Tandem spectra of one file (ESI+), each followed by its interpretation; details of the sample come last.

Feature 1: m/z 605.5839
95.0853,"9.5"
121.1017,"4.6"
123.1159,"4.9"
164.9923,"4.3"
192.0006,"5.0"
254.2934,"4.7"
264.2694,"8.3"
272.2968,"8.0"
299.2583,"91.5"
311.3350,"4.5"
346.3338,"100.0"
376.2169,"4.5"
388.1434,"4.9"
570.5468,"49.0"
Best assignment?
Likely inorganic or metal-containing ion. A better scan would help confirm this. It comes off at 22.7 min.

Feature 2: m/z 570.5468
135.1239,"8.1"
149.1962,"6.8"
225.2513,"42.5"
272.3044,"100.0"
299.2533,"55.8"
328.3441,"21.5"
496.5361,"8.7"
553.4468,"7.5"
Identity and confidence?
Ion formula probably C35H72NO4+. A better scan would help confirm this. It comes off at 22.7 min.

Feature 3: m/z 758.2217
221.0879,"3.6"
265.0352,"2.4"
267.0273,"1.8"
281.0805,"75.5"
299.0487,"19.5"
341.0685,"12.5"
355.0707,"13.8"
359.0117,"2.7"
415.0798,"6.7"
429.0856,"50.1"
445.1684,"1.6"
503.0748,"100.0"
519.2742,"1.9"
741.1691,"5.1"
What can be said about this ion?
Likely siloxane background ion. A better scan would help confirm this. It comes off at 22.7 min.

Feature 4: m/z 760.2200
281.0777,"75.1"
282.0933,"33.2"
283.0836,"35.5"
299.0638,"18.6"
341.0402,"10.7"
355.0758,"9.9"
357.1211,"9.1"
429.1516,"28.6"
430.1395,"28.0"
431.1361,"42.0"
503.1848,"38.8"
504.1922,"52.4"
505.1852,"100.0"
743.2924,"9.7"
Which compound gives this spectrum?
Likely siloxane background ion. A better scan would help confirm this. It comes off at 22.7 min.

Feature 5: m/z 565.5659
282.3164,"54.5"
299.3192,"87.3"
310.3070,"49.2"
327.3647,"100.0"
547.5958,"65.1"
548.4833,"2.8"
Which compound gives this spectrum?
Ion formula probably C36H73N2O2+. A better scan would help confirm this. It comes off at 22.8 min.

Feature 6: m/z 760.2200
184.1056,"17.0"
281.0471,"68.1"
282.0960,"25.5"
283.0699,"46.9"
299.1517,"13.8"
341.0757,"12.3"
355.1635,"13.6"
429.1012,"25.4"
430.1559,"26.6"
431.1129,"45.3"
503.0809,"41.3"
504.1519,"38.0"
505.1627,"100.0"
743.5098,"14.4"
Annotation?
Likely siloxane background ion. A better scan would help confirm this. It comes off at 22.9 min.

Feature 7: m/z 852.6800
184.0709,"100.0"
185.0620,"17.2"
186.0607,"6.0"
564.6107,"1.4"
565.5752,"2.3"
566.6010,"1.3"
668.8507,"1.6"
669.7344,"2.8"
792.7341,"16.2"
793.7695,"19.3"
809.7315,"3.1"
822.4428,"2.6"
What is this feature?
Composition C50H95NO7P+; not identified further. A better scan would help confirm this. It comes off at 22.9 min.

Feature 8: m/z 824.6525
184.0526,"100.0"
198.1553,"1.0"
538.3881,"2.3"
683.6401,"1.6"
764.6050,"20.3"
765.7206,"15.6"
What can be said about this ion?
C48H91NO7P+; most likely C48H90NO7P as [M+H]+. No structure assigned. A better scan would help confirm this. It comes off at 23.0 min.
Peak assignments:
- m/z 764.6050 C46H85O6P+•

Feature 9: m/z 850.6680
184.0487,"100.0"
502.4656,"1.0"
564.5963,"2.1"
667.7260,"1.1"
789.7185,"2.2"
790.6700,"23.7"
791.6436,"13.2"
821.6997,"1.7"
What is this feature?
Likely the lipid PC 42:3 (C50H94NO8P, [M+H-H2O]+). A better scan would help confirm this. It comes off at 23.0 min.

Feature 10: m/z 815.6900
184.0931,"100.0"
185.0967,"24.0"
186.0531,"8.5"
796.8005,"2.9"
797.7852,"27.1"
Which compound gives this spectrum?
Ion formula probably C47H94N2O6P+. What was isolated is the M+2 isotope of that ion. It comes off at 23.1 min.

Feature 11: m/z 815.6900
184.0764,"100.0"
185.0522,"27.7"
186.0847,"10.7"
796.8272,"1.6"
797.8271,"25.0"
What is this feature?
Tentatively the lipid SM 42:2;O2 (C47H93N2O6P, [M+H]+). What was isolated is the M+2 isotope of that ion. It comes off at 23.4 min.

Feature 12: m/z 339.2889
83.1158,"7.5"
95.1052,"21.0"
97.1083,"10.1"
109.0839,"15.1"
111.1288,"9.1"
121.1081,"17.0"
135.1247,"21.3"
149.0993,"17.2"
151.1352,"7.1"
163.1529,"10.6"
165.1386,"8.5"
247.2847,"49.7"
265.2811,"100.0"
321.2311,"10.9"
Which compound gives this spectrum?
Ion formula probably C21H39O3+. A better scan would help confirm this. It comes off at 23.5 min.

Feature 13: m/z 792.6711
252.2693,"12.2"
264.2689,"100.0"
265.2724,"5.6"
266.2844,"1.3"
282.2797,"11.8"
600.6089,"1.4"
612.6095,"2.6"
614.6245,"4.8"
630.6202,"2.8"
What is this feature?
Likely the lipid HexCer 42:2;O2 (C48H91NO8, [M+H-H2O]+). It comes off at 23.5 min.
Peak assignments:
- m/z 252.2693 C17H34N+
- m/z 264.2689 C18H34N+
- m/z 282.2797 C18H36NO+
- m/z 614.6245 C42H80NO+ (C6H10O6 lost)

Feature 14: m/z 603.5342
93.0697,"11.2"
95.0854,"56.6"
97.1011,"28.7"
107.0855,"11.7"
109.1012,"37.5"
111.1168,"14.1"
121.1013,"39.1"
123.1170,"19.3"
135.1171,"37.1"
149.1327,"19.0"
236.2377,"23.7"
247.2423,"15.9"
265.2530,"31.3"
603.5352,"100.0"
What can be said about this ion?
C39H71O4+; most likely C39H72O5 as [M+H-H2O]+. No structure assigned. Likely class: Glycerolipids. It comes off at 23.5 min.
Peak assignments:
- m/z 93.0697 C7H9+
- m/z 95.0854 C7H11+
- m/z 97.1011 C7H13+
- m/z 107.0855 C8H11+
- m/z 109.1012 C8H13+
- m/z 111.1168 C8H15+
- m/z 121.1013 C9H13+
- m/z 123.1170 C9H15+
- m/z 135.1171 C10H15+
- m/z 149.1327 C11H17+
- m/z 247.2423 C18H31+
- m/z 265.2530 C18H33O+
- m/z 603.5352 C39H71O4+ precursor

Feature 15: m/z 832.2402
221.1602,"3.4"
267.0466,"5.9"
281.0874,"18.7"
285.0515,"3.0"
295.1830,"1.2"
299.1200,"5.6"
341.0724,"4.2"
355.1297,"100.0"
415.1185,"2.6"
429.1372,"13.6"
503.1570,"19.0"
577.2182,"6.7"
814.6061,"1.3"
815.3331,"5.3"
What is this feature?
Likely siloxane background ion. A better scan would help confirm this. It comes off at 23.6 min.

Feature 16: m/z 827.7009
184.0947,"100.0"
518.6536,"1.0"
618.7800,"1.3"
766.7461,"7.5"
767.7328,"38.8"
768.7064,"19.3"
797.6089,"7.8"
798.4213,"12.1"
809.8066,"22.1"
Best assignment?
Ion formula probably C48H96N2O6P+. It comes off at 23.8 min.

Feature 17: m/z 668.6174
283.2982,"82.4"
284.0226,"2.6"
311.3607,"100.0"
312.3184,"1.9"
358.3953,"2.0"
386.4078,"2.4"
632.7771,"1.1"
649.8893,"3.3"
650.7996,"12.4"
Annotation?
Ion formula probably C41H82NO5+. A better scan would help confirm this. It comes off at 23.8 min.

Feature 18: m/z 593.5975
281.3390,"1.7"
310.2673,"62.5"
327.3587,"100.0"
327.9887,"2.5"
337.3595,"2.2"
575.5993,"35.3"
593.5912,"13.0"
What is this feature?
Ion formula probably C38H77N2O2+. A better scan would help confirm this. Some main peaks are unassigned, so the spectrum may be mixed. It comes off at 23.9 min.

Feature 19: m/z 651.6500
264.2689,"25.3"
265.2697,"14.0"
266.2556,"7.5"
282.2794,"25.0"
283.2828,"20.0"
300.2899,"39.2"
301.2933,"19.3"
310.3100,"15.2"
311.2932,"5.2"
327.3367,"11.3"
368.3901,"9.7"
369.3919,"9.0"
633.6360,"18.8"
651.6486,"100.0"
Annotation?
Likely inorganic or metal-containing ion. A better scan would help confirm this. It comes off at 23.9 min.

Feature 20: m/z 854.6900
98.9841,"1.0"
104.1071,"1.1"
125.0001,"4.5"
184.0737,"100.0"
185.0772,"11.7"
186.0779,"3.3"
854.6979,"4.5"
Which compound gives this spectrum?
Tentatively the lipid PC O-42:4 (C50H94NO7P, [M+H]+). What was isolated is the M+2 isotope of that ion. It comes off at 24.0 min.

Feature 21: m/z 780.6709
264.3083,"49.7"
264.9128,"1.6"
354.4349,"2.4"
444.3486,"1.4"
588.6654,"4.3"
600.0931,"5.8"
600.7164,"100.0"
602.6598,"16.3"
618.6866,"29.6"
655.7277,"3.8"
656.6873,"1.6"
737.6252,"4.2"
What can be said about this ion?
Composition C47H90NO7+; not identified further. A better scan would help confirm this. Some main peaks are unassigned, so the spectrum may be mixed. It comes off at 24.0 min.

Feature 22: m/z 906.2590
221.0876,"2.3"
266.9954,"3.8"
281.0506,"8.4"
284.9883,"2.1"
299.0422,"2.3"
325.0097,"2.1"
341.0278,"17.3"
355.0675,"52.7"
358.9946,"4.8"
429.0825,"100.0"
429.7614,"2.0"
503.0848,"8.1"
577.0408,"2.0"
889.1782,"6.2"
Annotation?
Likely siloxane background ion. A better scan would help confirm this. It comes off at 24.1 min.

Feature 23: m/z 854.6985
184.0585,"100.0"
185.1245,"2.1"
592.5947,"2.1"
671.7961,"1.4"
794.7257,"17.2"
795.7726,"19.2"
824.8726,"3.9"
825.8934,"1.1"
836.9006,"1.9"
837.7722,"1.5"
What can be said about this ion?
Ion formula probably C50H97NO7P+. A better scan would help confirm this. It comes off at 24.1 min.

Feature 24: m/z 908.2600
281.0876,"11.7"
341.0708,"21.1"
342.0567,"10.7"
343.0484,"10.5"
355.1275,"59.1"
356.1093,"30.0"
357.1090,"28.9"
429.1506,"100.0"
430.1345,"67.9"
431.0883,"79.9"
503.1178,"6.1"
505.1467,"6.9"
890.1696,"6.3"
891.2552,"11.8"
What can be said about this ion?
Likely siloxane background ion. A better scan would help confirm this. It comes off at 24.1 min.

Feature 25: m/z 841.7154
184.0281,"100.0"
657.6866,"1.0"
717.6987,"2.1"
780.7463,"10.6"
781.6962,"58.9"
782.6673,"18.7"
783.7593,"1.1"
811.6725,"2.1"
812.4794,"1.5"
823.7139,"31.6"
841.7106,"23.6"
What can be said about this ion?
Likely the lipid SM 44:2;O2 (C49H97N2O6P, [M+H]+). A better scan would help confirm this. It comes off at 24.3 min.
Peak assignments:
- m/z 184.0281 C8H9O3P+•
- m/z 781.6962 C47H94N2O4P+ (C2H4O2 lost)
- m/z 841.7106 C49H98N2O6P+ precursor

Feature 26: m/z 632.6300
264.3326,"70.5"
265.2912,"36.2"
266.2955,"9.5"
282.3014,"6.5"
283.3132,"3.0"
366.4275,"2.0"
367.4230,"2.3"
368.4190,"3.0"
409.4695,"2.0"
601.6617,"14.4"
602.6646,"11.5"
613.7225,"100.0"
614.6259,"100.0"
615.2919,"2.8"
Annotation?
Composition C42H82NO2+; not identified further. A better scan would help confirm this. Some main peaks are unassigned, so the spectrum may be mixed. It comes off at 24.4 min.

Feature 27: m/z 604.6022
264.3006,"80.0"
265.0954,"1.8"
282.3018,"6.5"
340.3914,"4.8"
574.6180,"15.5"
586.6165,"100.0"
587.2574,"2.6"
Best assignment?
Composition C40H78NO2+; not identified further. A better scan would help confirm this. Some main peaks are unassigned, so the spectrum may be mixed. It comes off at 24.5 min.

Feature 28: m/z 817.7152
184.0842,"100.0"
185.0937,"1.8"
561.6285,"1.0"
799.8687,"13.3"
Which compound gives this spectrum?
Ion formula probably C47H98N2O6P+. A better scan would help confirm this. It comes off at 24.6 min.
Peak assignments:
- m/z 184.0842 C8H12N2O3+•

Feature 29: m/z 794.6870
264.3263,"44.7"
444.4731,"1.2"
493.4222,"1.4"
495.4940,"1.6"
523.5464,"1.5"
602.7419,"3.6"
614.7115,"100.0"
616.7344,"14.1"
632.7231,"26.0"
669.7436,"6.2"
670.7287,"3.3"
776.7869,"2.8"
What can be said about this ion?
Composition C48H92NO7+; not identified further. A better scan would help confirm this. Some main peaks are unassigned, so the spectrum may be mixed. It comes off at 24.6 min.

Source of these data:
Mass spectrometer: LTQ Velos ETD
Run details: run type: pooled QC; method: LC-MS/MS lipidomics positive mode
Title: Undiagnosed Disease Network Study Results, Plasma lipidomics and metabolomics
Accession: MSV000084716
